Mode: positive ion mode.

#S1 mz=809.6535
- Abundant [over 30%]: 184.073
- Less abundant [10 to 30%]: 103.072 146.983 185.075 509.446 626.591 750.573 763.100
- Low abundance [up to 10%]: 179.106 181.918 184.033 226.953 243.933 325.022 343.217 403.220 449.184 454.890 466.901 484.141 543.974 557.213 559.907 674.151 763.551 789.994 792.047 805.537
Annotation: Ion C47H90N2O6P+, likely [M+H]+ of C47H89N2O6P; structure open. RT = 476 s.
Annotated peaks: 179.106 = C11H15O2+; 184.073 = C5H15NO4P+; 750.573 = C44H81NO6P+ (C3H9N lost)

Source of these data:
Organism listed for the study: Homo sapiens
MS platform: maXis
Preparation in this study: Samples extracted with ethyl acetate or methanol; analysed by LC-MS/MS on a maXis qTOF instrument.
Extract: ethyl acetate
Clinical group: cystic fibrosis
Data set: Lung cysticFibrosis tandemMS
